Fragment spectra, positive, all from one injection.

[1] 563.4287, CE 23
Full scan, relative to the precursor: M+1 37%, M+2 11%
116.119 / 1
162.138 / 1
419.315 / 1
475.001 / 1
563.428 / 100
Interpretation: Best ion formula, uncertain: C32H60NaO6+. This scan alone may not settle the call. Retention time: 18.6 min.

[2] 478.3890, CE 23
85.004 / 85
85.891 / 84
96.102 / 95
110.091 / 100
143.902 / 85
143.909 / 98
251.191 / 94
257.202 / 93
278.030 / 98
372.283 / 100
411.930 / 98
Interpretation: Best ion formula, uncertain: C29H52NO4+. This scan alone may not settle the call. Some main peaks are unassigned, so the spectrum may be mixed. The spectrum may be mixed. Retention time: 18.6 min.

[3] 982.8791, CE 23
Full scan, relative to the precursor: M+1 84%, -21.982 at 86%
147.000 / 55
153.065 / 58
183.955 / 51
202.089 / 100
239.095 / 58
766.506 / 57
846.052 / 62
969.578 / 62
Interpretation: Best ion formula, uncertain: C63H116NO6+. This scan alone may not settle the call. Some main peaks are unassigned, so the spectrum may be mixed. Retention time: 18.5 min.

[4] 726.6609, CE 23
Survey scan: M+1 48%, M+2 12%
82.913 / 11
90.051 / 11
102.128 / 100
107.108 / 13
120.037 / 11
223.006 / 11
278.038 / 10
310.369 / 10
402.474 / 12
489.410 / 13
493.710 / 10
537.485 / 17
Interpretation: Best ion formula, uncertain: C44H88NO6+. Retention time: 18.6 min.

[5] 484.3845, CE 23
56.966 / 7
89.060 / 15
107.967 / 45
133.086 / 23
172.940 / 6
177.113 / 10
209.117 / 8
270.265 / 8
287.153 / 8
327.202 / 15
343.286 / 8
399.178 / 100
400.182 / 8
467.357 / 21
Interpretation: Likely formula C24H50O8 ([M+NH4]+, ion C24H54NO8+). The spectrum may be mixed. Retention time: 18.5 min.

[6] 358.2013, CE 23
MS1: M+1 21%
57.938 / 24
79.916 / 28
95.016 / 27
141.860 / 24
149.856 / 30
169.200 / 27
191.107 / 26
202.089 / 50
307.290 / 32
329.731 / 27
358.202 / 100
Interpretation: Best ion formula, uncertain: C21H28NO4+. This scan alone may not settle the call. Retention time: 18.6 min.

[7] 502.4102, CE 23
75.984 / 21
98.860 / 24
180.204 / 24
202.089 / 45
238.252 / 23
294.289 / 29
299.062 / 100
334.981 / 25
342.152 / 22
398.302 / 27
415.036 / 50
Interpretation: Reads as siloxane background ion. This scan alone may not settle the call. Confidence 0.93. The spectrum may be mixed. Retention time: 18.6 min.

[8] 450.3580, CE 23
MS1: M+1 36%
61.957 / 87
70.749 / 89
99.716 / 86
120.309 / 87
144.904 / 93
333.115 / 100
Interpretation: Best ion formula, uncertain: C27H48NO4+. Some main peaks are unassigned, so the spectrum may be mixed. Retention time: 18.6 min.

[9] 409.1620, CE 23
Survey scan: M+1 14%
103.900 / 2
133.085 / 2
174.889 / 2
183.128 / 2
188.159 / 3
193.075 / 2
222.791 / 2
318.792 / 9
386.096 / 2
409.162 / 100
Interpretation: Best ion formula, uncertain: C22H26NaO6+. Another ion of the same compound would help confirm this. Retention time: 18.6 min.

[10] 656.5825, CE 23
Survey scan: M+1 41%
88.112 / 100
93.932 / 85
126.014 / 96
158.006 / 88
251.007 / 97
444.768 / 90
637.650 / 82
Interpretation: Best ion formula, uncertain: C39H78NO6+. This scan alone may not settle the call. Some main peaks are unassigned, so the spectrum may be mixed. Retention time: 18.5 min.

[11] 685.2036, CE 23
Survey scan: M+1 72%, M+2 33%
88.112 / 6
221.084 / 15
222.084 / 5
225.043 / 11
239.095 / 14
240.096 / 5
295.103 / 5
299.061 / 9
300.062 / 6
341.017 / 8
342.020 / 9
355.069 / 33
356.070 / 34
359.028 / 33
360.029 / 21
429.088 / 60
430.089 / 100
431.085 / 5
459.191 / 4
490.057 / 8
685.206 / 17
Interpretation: Reads as siloxane background ion. Confidence 0.95. Retention time: 18.6 min.

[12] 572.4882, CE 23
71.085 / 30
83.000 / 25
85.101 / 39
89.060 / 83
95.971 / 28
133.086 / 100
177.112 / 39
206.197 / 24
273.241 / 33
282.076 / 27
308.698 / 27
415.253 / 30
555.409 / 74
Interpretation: Best ion formula, uncertain: C33H66NO6+. Confidence 0.63. The spectrum may be mixed. Retention time: 18.6 min.
Peaks: 71.085 C5H11+ | 85.101 C6H13+

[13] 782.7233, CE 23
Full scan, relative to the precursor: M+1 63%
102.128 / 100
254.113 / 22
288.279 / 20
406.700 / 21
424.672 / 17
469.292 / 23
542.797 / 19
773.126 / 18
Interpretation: Best ion formula, uncertain: C48H96NO6+. Retention time: 18.6 min.

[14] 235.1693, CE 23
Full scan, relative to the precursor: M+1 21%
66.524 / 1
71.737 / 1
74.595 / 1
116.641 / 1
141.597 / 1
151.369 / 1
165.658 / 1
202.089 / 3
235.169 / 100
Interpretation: Ion formula C15H23O2+; adduct and structure open. This scan alone may not settle the call. Retention time: 18.6 min.

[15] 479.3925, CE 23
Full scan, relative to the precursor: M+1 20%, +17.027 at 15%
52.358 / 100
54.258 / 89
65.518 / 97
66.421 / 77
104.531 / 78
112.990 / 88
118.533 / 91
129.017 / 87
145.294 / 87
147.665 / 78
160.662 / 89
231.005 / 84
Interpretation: Best ion formula, uncertain: C29H52NO4+. The selected precursor is its M+1 isotope peak. Retention time: 18.6 min.

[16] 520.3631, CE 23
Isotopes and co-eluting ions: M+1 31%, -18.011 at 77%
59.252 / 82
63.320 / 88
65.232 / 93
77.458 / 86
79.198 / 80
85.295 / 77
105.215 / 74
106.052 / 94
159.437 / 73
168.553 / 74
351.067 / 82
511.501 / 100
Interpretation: Best ion formula, uncertain: C30H50NO6+. Some main peaks are unassigned, so the spectrum may be mixed. Retention time: 18.6 min.

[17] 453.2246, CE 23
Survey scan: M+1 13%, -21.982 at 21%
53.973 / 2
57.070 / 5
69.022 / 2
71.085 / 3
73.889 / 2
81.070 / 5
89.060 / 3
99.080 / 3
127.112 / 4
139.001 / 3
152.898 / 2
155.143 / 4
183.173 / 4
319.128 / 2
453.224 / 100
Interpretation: Best ion formula, uncertain: C25H34NaO6+. Another ion of the same compound would help confirm this. Confidence 0.71. Retention time: 18.6 min.
Peaks: 57.070 C4H9+ | 71.085 C5H11+ | 81.070 C6H9+ | 99.080 C6H11O+ | 127.112 C8H15O+ | 155.143 C10H19O+ | 183.173 C12H23O+ | 453.224 C25H34NaO6+ precursor

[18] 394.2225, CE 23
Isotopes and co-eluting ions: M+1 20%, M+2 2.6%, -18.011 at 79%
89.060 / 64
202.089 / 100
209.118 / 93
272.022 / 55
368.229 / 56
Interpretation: Best ion formula, uncertain: C21H32NO6+. This scan alone may not settle the call. Retention time: 18.6 min.

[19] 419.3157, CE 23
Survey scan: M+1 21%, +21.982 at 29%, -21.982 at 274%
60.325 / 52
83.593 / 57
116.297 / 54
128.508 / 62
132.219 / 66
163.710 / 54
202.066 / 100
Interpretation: Best ion formula, uncertain: C26H43O4+. This scan alone may not settle the call. Some main peaks are unassigned, so the spectrum may be mixed. Retention time: 18.5 min.

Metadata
Sample origin: Homo sapiens
Acquired on: Thermo Orbitrap Exploris 240
Preparation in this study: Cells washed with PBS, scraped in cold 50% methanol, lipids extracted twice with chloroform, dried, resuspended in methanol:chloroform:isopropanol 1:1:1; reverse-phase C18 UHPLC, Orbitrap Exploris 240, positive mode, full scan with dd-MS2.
Material: cultured fibroblast cells
Strain: HFF-hTERT fibroblasts
Time: 24 hours post infection
Treatment: mock infection
Data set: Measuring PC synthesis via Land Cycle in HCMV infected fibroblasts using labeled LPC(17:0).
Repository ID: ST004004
